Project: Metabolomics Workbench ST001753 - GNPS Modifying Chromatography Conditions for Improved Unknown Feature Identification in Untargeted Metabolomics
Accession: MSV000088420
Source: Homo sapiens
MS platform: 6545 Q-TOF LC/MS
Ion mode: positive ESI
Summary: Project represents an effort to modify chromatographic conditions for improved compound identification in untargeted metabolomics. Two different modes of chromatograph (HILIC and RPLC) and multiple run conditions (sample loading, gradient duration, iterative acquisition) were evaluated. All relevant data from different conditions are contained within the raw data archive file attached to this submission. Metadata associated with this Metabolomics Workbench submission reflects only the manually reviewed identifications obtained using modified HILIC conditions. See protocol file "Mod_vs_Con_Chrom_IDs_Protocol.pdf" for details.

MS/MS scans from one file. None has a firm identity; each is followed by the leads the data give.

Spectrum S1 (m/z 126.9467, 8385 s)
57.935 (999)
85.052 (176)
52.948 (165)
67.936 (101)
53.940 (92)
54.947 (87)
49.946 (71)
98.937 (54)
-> Likely inorganic or metal-containing ion.

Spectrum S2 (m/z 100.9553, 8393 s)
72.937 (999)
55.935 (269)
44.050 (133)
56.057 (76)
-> Likely inorganic or metal-containing ion.

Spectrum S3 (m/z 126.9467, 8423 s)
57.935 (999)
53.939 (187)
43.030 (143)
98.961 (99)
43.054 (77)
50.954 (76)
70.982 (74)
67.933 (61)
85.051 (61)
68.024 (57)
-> Likely inorganic or metal-containing ion.

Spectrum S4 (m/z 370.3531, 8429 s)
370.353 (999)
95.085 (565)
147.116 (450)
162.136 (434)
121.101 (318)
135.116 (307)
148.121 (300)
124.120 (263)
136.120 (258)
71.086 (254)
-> Small ions: 135.116 C10H15+, 121.101 C9H13+, 95.085 C7H11+, 71.086 C5H11+.

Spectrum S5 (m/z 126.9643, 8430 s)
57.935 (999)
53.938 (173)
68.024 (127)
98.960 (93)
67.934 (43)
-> Likely inorganic or metal-containing ion.

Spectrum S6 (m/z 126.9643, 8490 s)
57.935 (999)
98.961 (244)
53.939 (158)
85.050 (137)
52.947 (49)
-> Likely inorganic or metal-containing ion.

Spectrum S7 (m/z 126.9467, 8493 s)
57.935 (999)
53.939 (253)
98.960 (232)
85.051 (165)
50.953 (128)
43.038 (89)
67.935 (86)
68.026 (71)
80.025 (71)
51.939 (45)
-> Likely inorganic or metal-containing ion.

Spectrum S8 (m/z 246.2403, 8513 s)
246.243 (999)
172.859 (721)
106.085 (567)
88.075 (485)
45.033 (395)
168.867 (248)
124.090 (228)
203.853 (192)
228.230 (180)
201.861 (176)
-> Mass differences fit H2O to 228.230. Small ions: 106.085 C4H12NO2+, 88.075 C4H10NO+, 45.033 C2H5O+.

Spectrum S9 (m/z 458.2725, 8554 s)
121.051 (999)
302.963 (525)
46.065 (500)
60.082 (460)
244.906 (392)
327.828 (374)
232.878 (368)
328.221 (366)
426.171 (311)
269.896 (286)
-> Small ions: 60.082 C3H10N+, 46.065 C2H8N+.

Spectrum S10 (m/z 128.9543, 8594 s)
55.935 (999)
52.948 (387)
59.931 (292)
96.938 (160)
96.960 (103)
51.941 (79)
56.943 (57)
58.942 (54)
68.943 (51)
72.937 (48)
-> Likely inorganic or metal-containing ion.

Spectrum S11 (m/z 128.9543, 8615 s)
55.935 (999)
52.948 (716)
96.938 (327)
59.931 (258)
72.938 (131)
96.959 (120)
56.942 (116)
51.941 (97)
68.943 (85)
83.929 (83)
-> Likely inorganic or metal-containing ion.

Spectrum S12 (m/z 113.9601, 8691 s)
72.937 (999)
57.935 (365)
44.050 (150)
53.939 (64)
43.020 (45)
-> Likely inorganic or metal-containing ion.

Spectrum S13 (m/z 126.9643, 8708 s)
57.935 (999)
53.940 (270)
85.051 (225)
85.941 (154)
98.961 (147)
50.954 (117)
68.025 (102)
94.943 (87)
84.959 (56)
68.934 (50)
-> Likely inorganic or metal-containing ion.

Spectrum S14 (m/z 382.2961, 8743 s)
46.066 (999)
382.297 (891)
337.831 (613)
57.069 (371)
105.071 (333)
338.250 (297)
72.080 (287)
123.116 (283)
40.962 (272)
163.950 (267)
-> Tentative composition C22H40NO4+. Much of the strong signal is not assigned to this ion.

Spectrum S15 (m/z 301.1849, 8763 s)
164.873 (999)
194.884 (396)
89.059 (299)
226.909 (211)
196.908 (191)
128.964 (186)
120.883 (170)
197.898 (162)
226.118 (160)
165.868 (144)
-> Small ions: 89.059 C4H9O2+. Often a marker: 89.059 (polyethylene glycol unit); isomers are possible.

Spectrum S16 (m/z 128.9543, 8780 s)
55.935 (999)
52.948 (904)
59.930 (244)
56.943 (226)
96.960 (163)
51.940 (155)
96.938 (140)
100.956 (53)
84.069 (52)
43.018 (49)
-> Likely inorganic or metal-containing ion.

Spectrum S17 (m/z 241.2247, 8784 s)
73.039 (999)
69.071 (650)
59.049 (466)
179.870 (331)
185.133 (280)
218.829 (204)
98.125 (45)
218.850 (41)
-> No confident match or formula.

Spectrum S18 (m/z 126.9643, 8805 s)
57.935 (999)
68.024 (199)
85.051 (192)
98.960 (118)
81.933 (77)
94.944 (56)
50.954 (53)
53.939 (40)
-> Likely inorganic or metal-containing ion.

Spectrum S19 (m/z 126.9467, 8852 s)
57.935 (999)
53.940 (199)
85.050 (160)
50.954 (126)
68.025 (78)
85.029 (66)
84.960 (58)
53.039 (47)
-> Likely inorganic or metal-containing ion.

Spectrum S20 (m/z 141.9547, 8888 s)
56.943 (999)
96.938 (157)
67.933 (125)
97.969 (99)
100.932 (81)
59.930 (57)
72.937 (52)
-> Likely inorganic or metal-containing ion.

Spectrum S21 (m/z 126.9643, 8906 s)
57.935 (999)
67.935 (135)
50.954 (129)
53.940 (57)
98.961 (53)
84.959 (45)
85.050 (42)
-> Likely inorganic or metal-containing ion.

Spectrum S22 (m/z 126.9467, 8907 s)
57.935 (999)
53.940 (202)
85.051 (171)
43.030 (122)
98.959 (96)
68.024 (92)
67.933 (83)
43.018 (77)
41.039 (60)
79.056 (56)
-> Likely inorganic or metal-containing ion.

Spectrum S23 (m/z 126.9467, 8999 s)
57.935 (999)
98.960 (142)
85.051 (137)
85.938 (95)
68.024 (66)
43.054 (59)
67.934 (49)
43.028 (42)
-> Likely inorganic or metal-containing ion.

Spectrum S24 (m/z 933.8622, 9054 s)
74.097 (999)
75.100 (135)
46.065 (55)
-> Small ions: 74.097 C4H12N+, 46.065 C2H8N+.

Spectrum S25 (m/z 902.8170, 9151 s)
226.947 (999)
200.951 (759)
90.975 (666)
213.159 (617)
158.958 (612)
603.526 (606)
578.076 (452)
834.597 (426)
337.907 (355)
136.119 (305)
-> Composition C57H108NO6+; not identified further. Much of the strong signal is not assigned to this ion.

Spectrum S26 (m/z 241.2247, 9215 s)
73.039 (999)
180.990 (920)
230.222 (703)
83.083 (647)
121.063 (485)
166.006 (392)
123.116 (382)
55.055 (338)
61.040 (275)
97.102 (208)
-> No annotation.

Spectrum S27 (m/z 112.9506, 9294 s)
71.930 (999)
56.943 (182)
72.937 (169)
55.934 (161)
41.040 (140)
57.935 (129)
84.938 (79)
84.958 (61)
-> Likely inorganic or metal-containing ion.

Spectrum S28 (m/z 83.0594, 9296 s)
55.055 (999)
41.039 (690) <C3H5+>
42.035 (527) <C2H4N+>
83.060 (425) <C4H7N2+ precursor>
53.040 (323)
68.951 (178)
43.055 (162) <C3H7+>
42.046 (145)
53.940 (66)
-> Composition C4H7N2+; not identified further.

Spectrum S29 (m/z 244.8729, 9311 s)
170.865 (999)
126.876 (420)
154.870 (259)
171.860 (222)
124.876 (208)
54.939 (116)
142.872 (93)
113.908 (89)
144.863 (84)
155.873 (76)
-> Likely formula C6Cl4O2 ([M+H]+, ion C6HCl4O2+). Much of the strong signal is not assigned to this ion.

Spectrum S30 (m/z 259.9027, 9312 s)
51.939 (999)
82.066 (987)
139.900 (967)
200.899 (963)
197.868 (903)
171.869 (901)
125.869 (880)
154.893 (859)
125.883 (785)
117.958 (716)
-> Unassigned.
